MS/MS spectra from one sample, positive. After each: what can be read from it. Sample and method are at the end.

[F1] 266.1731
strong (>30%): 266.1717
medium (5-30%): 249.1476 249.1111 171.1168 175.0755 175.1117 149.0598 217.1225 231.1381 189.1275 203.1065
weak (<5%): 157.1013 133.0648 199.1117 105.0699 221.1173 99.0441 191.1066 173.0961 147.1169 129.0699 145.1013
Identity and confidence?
The ion is C13H25NNaO3+. This ion alone may not settle the call. It comes off at 498 s.

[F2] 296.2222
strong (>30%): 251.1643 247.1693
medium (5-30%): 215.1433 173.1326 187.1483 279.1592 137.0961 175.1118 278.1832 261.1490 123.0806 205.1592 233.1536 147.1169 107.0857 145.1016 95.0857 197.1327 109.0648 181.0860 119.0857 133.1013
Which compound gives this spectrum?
Ion C17H30NO3+, likely [M+NH4]+ of C17H26O3; structure open. It comes off at 502 s.
Annotated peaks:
- 95.0857 C7H11+
- 107.0857 C8H11+
- 109.0648 C7H9O+
- 119.0857 C9H11+
- 137.0961 C9H13O+
- 145.1016 C11H13+
- 147.1169 C11H15+
- 181.0860 C10H13O3+
- 187.1483 C14H19+
- 197.1327 C15H17+ loss of C2H13NO3
- 205.1592 C14H21O+ loss of C3H9NO2
- 215.1433 C15H19O+ loss of C2H11NO2
- 233.1536 C15H21O2+ loss of C2H9NO
- 247.1693 C16H23O2+ loss of CH7NO
- 251.1643 C15H23O3+ loss of C2H7N

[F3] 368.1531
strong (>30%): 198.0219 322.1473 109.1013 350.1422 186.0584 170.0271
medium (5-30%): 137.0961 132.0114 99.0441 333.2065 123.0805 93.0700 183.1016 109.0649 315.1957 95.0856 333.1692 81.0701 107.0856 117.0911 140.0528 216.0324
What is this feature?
Ion C18H26NO5S+, likely [M+H]+ of C18H25NO5S; structure open. It comes off at 506 s.
Annotated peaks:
- 81.0701 C6H9+
- 93.0700 C7H9+
- 95.0856 C7H11+
- 99.0441 C5H7O2+
- 107.0856 C8H11+
- 109.0649 C7H9O+
- 109.1013 C8H13+
- 117.0911 C6H13O2+
- 132.0114 C4H6NO2S+
- 137.0961 C9H13O+
- 140.0528 C7H10NS+
- 170.0271 C7H8NO2S+
- 183.1016 C10H15O3+
- 186.0584 C8H12NO2S+
- 198.0219 C8H8NO3S+
- 216.0324 C8H10NO4S+
- 322.1473 C17H24NO3S+ loss of CH2O2
- 350.1422 C18H24NO4S+ loss of H2O

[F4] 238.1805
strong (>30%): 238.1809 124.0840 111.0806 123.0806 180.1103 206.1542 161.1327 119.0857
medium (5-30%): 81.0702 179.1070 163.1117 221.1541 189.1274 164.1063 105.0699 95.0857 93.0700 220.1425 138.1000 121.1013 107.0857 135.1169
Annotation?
Ion formula probably C14H24NO2+. It comes off at 512 s.
Annotated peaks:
- 81.0702 C6H9+
- 93.0700 C7H9+
- 95.0857 C7H11+
- 105.0699 C8H9+
- 107.0857 C8H11+
- 111.0806 C7H11O+
- 119.0857 C9H11+
- 135.1169 C10H15+
- 161.1327 C12H17+ loss of C2H7NO2
- 163.1117 C11H15O+ loss of C3H9NO
- 164.1063 C10H14NO+ loss of C4H10O
- 179.1070 C11H15O2+ loss of C3H9N
- 189.1274 C13H17O+ loss of CH7NO
- 206.1542 C13H20NO+ loss of CH4O
- 221.1541 C14H21O2+ loss of NH3
- 238.1809 C14H24NO2+ (precursor)

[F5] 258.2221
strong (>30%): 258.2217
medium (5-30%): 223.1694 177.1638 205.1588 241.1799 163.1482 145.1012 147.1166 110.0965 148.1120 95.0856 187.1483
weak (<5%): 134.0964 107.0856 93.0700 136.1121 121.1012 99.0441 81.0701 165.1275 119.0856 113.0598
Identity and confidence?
By mass alone: 163.1482 C12H19+, 148.1120 C10H14N+, 147.1166 C11H15+, 145.1012 C11H13+, 136.1121 C9H14N+, 134.0964 C9H12N+, 119.0856 C9H11+, 110.0965 C7H12N+, 107.0856 C8H11+, 95.0856 C7H11+, 93.0700 C7H9+, 81.0701 C6H9+. It comes off at 515 s.

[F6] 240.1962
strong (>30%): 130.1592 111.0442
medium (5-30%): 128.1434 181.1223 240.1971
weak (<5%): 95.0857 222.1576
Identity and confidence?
Ion C14H26NO2+, likely [M+H]+ of C14H25NO2; structure open. It comes off at 526 s.
Chance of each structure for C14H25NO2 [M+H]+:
- [5-[(octylamino)methyl]furan-2-yl]methanol, CCCCCCCCNCc1ccc(CO)o1 (0.45)
- [5-[(dibutylamino)methyl]furan-2-yl]methanol, CCCCN(CCCC)Cc1ccc(CO)o1 (0.24)
- [5-[[bis(2-methylpropyl)amino]methyl]furan-2-yl]methanol, CC(C)CN(Cc1ccc(CO)o1)CC(C)C (0.04)
- not listed (0.27)
Annotated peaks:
- 95.0857 C7H11+
- 111.0442 C6H7O2+
- 128.1434 C8H18N+
- 130.1592 C8H20N+
- 181.1223 C11H17O2+ loss of C3H9N
- 240.1971 C14H26NO2+ (precursor)

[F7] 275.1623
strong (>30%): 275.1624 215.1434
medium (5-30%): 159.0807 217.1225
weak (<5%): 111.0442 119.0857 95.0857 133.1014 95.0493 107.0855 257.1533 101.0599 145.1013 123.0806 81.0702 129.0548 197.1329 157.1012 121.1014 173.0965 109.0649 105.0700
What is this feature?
By mass alone: 157.1012 C12H13+, 129.0548 C6H9O3+, 119.0857 C9H11+, 111.0442 C6H7O2+, 109.0649 C7H9O+, 107.0855 C8H11+, 105.0700 C8H9+, 101.0599 C5H9O2+, 95.0857 C7H11+, 95.0493 C6H7O+, 81.0702 C6H9+. Tentative formulas, best first: C15H24NaO3+ (90% of fragment height). It comes off at 535 s.

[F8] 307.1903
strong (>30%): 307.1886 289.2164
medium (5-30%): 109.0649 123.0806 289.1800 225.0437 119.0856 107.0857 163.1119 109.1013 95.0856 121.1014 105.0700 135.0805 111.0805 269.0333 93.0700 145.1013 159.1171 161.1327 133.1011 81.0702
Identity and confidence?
Mass differences fit H2O to 289.1800, C6H10O4 to 161.1327. By mass alone: 163.1119 C11H15O+, 161.1327 C12H17+, 159.1171 C12H15+, 145.1013 C11H13+, 135.0805 C9H11O+, 119.0856 C9H11+, 111.0805 C7H11O+, 109.1013 C8H13+, 109.0649 C7H9O+, 107.0857 C8H11+, 105.0700 C8H9+, 95.0856 C7H11+, 93.0700 C7H9+, 81.0702 C6H9+. It comes off at 535 s.

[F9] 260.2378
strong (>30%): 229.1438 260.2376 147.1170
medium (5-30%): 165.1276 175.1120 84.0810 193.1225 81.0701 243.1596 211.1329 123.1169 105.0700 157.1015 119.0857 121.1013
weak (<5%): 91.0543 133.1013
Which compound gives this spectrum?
By mass alone: 147.1170 C11H15+, 123.1169 C9H15+, 119.0857 C9H11+, 105.0700 C8H9+, 84.0810 C5H10N+, 81.0701 C6H9+. It comes off at 536 s.

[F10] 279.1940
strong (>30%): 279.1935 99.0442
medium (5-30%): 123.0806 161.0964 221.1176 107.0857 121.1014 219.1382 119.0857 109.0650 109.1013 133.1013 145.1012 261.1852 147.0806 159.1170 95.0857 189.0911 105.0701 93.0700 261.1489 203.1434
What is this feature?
Ion formula probably C15H28NaO3+. This ion alone may not settle the call. It comes off at 536 s.
Annotated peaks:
- 93.0700 C7H9+
- 95.0857 C7H11+
- 99.0442 C5H7O2+
- 105.0701 C8H9+
- 107.0857 C8H11+
- 109.0650 C7H9O+
- 109.1013 C8H13+
- 119.0857 C9H11+
- 145.1012 C11H13+
- 159.1170 C12H15+
- 279.1935 C15H28NaO3+ (precursor)

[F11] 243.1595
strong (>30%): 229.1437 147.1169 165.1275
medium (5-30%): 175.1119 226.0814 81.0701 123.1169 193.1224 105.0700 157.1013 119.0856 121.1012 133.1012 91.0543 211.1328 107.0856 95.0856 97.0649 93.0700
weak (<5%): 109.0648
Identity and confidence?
A weak lead: FA 12:2;O2 methyl ester, C13H22O4, [M+H]+. It comes off at 538 s.
Annotated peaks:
- 81.0701 C6H9+
- 91.0543 C7H7+
- 93.0700 C7H9+
- 95.0856 C7H11+
- 97.0649 C6H9O+
- 105.0700 C8H9+
- 107.0856 C8H11+
- 109.0648 C7H9O+
- 119.0856 C9H11+
- 123.1169 C9H15+
- 147.1169 C11H15+ loss of C2H8O4
- 157.1013 C12H13+ loss of CH10O4
- 165.1275 C11H17O+ loss of C2H6O3
- 175.1119 C12H15O+ loss of CH8O3
- 193.1224 C12H17O2+ loss of CH6O2
- 211.1328 C12H19O3+ loss of CH4O
- 229.1437 C12H21O4+ loss of CH2

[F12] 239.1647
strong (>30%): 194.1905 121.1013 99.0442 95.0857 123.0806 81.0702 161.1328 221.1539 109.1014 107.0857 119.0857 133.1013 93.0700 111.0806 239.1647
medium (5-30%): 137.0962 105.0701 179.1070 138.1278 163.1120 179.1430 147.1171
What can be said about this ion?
Ion C14H23O3+, likely [M+H]+ of C14H22O3; structure open. It comes off at 542 s.
Annotated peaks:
- 81.0702 C6H9+
- 93.0700 C7H9+
- 95.0857 C7H11+
- 99.0442 C5H7O2+
- 105.0701 C8H9+
- 107.0857 C8H11+
- 109.1014 C8H13+
- 111.0806 C7H11O+
- 119.0857 C9H11+
- 137.0962 C9H13O+
- 147.1171 C11H15+ loss of C3H8O3
- 161.1328 C12H17+ loss of C2H6O3
- 163.1120 C11H15O+ loss of C3H8O2
- 179.1070 C11H15O2+ loss of C3H8O
- 179.1430 C12H19O+ loss of C2H4O2
- 221.1539 C14H21O2+ loss of H2O
- 239.1647 C14H23O3+ (precursor)

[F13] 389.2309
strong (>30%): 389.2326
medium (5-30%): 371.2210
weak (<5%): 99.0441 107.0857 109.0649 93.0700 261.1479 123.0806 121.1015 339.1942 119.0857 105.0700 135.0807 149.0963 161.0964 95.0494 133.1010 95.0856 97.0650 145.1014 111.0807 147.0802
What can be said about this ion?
Mass differences fit H2O to 371.2210. By mass alone: 149.0963 C10H13O+, 147.0802 C10H11O+, 145.1014 C11H13+, 135.0807 C9H11O+, 119.0857 C9H11+, 111.0807 C7H11O+, 109.0649 C7H9O+, 107.0857 C8H11+, 105.0700 C8H9+, 99.0441 C5H7O2+, 97.0650 C6H9O+, 95.0856 C7H11+, 95.0494 C6H7O+, 93.0700 C7H9+. It comes off at 542 s.

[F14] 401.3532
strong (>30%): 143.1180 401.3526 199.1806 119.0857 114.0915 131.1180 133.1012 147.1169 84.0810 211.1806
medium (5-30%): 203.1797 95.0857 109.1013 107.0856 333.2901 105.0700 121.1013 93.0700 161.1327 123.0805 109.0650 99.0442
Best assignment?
Mass differences fit C5H8 to 333.2901. Tentative formulas, best first: C26H45N2O+ (100% of fragment height). Top candidate: [M+H]+ of C26H44N2O. Under C26H45N2O+: fragments: 333.2901 C21H37N2O+, 211.1806 C12H23N2O+, 203.1797 C15H23+, 199.1806 C11H23N2O+, 161.1327 C12H17+, 147.1169 C11H15+, 143.1180 C7H15N2O+, 131.1180 C6H15N2O+, 119.0857 C9H11+, 114.0915 C6H12NO+, 109.1013 C8H13+, 109.0650 C7H9O+, 107.0856 C8H11+, 105.0700 C8H9+, 95.0857 C7H11+, 93.0700 C7H9+, 84.0810 C5H10N+. It comes off at 547 s.

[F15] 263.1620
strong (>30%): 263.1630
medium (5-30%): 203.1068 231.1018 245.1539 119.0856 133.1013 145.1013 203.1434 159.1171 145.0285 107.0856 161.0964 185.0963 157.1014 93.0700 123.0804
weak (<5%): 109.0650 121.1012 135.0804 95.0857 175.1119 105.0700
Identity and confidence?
The ion is C14H24NaO3+. This ion alone may not settle the call. It comes off at 549 s.
Annotated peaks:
- 93.0700 C7H9+
- 95.0857 C7H11+
- 105.0700 C8H9+
- 107.0856 C8H11+
- 109.0650 C7H9O+
- 119.0856 C9H11+
- 135.0804 C9H11O+
- 145.1013 C11H13+
- 157.1014 C12H13+
- 159.1171 C12H15+
- 161.0964 C11H13O+
- 175.1119 C12H15O+ loss of C2H9NaO2
- 203.1434 C14H19O+ loss of H5NaO2
- 263.1630 C14H24NaO3+ (precursor)

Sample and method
Source given for the study: environmental samples
Acquired on: Q Exactive
Preparation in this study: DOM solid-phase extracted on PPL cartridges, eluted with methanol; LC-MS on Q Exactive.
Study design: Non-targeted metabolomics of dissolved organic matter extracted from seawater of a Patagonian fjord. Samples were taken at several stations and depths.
Setting: water depth 2 m
Material: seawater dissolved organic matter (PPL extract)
Extract: PPL solid-phase extraction, methanol
Dataset: DOM - Patagonia Fjord
